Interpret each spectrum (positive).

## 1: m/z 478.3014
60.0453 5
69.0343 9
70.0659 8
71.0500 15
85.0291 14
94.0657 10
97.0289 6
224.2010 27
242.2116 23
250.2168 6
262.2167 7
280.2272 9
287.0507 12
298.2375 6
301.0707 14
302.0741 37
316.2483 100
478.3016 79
Fragment formulas: 316.2483 C17H34NO4+, 242.2116 C14H28NO2+, 224.2010 C14H26NO+, 71.0500 C4H7O+. Ion formula probably C23H44NO9+. Energy setting: 27.5.
Possible structures for C23H43NO9 [M+H]+ (probability): 21% CCCCCCCCCCCCCC(=O)NC(COC1OC(CO)C(O)C(O)C1O)C(=O)O; 79% not listed

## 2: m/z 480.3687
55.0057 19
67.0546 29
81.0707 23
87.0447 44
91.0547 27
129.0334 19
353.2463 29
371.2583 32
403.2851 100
Assigned ions: 403.2851 C25H39O4+, 87.0447 C4H7O2+. Ion formula probably C28H50NO5+. Energy setting: 27.5.
Possible structures for C28H46O5 [M+NH4]+ (probability): 14% COC1CC2CC(O)CCC2(C)C2CC(=O)C3(C)C(C(C)CCC(=O)OC(C)C)CCC3C12; 86% not listed

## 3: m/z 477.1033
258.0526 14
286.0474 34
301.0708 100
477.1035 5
Tentatively Chrysoeriol glucuronide, COc1cc(-c2cc(=O)c3c(O)cc(OC4OC(C(=O)O)C(O)C(O)C4O)cc3o2)ccc1O or a related isomer (C22H20O12, [M+H]+). Class: Flavonoids. Energy setting: 27.5.
Possible structures for C22H20O12 [M+H]+ (probability): 26% Chrysoeriol glucuronide, COc1cc(-c2cc(=O)c3c(O)cc(OC4OC(C(=O)O)C(O)C(O)C4O)cc3o2)ccc1O; 17% Diosmetin 7-glucuronide, COc1ccc(-c2cc(=O)c3c(O)cc(OC4OC(C(=O)O)C(O)C(O)C4O)cc3o2)cc1O; 57% not listed

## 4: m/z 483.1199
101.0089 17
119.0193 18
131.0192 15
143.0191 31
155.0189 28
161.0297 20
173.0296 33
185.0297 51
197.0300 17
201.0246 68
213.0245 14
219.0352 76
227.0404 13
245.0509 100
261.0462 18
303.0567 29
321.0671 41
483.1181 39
Losses from the precursor: C6H10O5 to 321.0671, C6H12O6 to 303.0567. Energy setting: 27.5.

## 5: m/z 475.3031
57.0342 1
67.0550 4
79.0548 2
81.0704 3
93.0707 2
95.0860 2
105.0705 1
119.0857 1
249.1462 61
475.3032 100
Ion formula probably C26H44NaO6+. Energy setting: 27.5.

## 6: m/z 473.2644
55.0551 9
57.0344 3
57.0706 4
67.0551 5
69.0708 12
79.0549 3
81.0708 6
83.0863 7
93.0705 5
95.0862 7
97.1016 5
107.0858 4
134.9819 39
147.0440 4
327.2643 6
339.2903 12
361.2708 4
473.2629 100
Fragment formulas: 339.2903 C21H39O3+, 134.9819 CH5NaO4P+, 69.0708 C5H9+, 55.0551 C4H7+. Tentatively CCCCCCCCC=CCCCCCCCC(=O)OCC(O)COP(=O)(O)OC or a related isomer (C22H43O7P, [M+Na]+). Class: Glycerophospholipids. Energy setting: 27.5.
Possible structures for C22H43O7P [M+Na]+ (probability): 36% CCCCCCCCC=CCCCCCCCC(=O)OCC(O)COP(=O)(O)OC; 16% CCCCCCCCC=CCCCCCCCC(=O)OC(CO)COP(=O)(O)OC; 48% not listed

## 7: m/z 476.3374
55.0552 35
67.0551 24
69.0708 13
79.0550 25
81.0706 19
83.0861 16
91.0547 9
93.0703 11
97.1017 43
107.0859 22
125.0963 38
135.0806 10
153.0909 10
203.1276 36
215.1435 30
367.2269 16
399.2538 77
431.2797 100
Fragments: 431.2797 C26H39O5+, 399.2538 C25H35O4+, 97.1017 C7H13+. Ion formula probably C28H46NO5+. Energy setting: 27.5.

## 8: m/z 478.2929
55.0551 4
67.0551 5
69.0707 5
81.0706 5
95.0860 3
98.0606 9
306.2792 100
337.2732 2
Fragment formulas: 306.2792 C20H36NO+, 98.0606 C5H8NO+, 69.0707 C5H9+, 67.0551 C5H7+. Likely GP-NAE 18:2, CCCCCC=CCC=CCCCCCCCC(=O)NCCOP(=O)(O)OCC(O)CO or a close isomer (C23H44NO7P, [M+H]+). Class: Glycerophospholipids. Energy setting: 27.5.
Possible structures for C23H44NO7P [M+H]+ (probability): 74% GP-NAE 18:2, CCCCCC=CCC=CCCCCCCCC(=O)NCCOP(=O)(O)OCC(O)CO; 26% not listed

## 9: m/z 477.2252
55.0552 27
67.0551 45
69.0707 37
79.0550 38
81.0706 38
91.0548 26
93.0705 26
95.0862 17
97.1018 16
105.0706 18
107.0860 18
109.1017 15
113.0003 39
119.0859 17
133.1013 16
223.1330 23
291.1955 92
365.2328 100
Low-mass fragments fit 93.0705 C7H9+, 91.0548 C7H7+, 81.0706 C6H9+. Energy setting: 27.5.

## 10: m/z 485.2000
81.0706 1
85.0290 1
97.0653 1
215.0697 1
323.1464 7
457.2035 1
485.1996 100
Low-mass fragments fit 97.0653 C6H9O+, 85.0290 C4H5O2+, 81.0706 C6H9+. Energy setting: 27.5.

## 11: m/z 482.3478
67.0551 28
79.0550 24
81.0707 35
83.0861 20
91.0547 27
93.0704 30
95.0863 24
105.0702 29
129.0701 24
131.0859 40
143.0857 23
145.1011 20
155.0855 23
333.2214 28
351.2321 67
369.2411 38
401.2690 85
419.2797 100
Peaks explained: 419.2797 C25H39O5+, 401.2690 C25H37O4+. C27H48NO6+; most likely C27H44O6 as [M+NH4]+. No structure assigned. Energy setting: 27.5.

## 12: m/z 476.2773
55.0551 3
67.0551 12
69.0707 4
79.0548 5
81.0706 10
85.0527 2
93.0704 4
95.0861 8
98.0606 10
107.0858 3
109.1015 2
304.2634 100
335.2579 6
Main product ions: 98.0606 C5H8NO+, 67.0551 C5H7+. Ion formula C23H43NO7P+; adduct and structure open. Energy setting: 27.5.

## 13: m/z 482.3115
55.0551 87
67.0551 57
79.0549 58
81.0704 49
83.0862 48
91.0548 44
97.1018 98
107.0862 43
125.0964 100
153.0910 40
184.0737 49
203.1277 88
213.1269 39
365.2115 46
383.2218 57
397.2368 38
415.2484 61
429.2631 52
Low-mass fragments fit 125.0964 C8H13O+, 97.1018 C7H13+, 79.0549 C6H7+. Energy setting: 27.5.

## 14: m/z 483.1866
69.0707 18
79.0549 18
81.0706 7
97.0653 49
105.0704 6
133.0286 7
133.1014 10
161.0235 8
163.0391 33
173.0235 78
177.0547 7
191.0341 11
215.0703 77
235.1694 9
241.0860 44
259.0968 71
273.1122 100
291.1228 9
Main product ions: 273.1122 C16H17O4+, 215.0703 C13H11O3+. C23H31O11+; most likely C23H30O11 as [M+H]+. No structure assigned. Energy setting: 27.5.

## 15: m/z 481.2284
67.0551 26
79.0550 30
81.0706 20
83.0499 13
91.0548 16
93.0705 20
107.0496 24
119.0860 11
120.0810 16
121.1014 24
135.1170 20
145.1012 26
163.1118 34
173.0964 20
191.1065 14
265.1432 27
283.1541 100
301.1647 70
Losses from the precursor: C6H12O6 to 301.1647. Low-mass fragments fit 163.1118 C11H15O+, 145.1012 C11H13+, 79.0550 C6H7+. Energy setting: 27.5.

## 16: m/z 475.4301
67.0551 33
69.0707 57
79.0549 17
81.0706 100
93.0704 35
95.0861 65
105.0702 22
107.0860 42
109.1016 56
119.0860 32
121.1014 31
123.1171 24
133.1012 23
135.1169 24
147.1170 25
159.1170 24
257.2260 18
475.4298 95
Low-mass fragments fit 109.1016 C8H13+, 95.0861 C7H11+, 81.0706 C6H9+. Energy setting: 27.5.

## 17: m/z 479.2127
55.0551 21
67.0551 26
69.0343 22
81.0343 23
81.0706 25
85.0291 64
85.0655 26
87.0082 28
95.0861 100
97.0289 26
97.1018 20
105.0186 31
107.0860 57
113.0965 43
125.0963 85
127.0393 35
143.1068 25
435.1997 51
C21H35O12+; most likely C21H34O12 as [M+H]+. No structure assigned. Energy setting: 27.5.

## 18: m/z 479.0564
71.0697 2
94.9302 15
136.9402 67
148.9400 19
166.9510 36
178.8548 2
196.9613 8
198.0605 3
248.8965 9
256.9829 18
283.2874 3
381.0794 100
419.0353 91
Likely inorganic or metal-containing ion. Energy setting: 27.5.

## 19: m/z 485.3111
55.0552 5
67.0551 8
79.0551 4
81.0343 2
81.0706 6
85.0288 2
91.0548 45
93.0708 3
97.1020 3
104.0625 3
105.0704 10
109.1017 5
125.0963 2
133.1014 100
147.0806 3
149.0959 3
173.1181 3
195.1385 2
Formula candidates: C26H45O8+ (76% of fragment height). The first would be C26H44O8 as [M+H]+. Assuming C26H45O8+: fragments: 133.1014 C10H13+, 105.0704 C8H9+, 91.0548 C7H7+. Energy setting: 27.5.

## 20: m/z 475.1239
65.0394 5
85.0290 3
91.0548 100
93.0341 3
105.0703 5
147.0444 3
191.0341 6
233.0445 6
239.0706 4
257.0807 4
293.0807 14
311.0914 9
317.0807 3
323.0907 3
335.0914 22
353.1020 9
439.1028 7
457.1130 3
Ion formula probably C23H23O11+. Energy setting: 27.5.

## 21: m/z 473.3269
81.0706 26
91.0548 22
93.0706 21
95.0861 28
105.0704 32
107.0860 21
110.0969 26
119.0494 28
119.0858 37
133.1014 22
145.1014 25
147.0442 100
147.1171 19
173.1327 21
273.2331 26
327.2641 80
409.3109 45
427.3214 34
Main product ions: 427.3214 C28H43O3+, 409.3109 C28H41O2+, 147.0442 C9H7O2+, 119.0858 C9H11+. Ion formula probably C29H45O5+. Energy setting: 27.5.

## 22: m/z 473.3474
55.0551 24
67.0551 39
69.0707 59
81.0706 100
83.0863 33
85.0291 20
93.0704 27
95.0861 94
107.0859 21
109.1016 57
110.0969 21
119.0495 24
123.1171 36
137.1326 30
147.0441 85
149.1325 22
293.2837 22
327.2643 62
Losses from the precursor: C6H12O6 to 293.2837. Low-mass fragments fit 109.1016 C8H13+, 95.0861 C7H11+, 81.0706 C6H9+. Energy setting: 27.5.

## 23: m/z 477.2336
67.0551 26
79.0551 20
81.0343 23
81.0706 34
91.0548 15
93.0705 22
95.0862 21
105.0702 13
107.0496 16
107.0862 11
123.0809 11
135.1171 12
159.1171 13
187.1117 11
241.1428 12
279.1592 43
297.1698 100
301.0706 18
Main product ions: 297.1698 C16H25O5+, 279.1592 C16H23O4+, 93.0705 C7H9+, 81.0706 C6H9+, 81.0343 C5H5O+, 67.0551 C5H7+. A weak lead: MGMG 13:3;O2, C22H36O11, [M+H]+. Energy setting: 27.5.

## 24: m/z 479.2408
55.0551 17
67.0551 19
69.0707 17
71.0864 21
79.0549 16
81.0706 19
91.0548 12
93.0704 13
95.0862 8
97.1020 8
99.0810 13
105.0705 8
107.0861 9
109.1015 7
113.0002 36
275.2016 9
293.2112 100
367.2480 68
Formula candidates: C22H40O9P+ (79% of fragment height); C27H36NaO6+ (79% of fragment height). The first would be C22H39O9P as [M+H]+. Assuming C22H40O9P+: assigned ions: 367.2480 C21H35O5+, 293.2112 C18H29O3+, 113.0002 CH6O4P+. Energy setting: 27.5.

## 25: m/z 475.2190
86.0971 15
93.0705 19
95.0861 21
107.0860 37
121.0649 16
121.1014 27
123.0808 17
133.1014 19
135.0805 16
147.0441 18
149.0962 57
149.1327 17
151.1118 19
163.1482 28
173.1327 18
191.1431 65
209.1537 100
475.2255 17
Formula candidates: C23H31N4O7+ (96% of fragment height). Low-mass fragments fit 163.1482 C12H19+, 149.0962 C10H13O+, 107.0860 C8H11+. Energy setting: 27.5.

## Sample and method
Organism listed for the study: Broussonetia papyrifera
MS platform: Q Exactive
Title: Reference metabolome of Broussonetia papyrifera, several tissues, redundant spectra removed
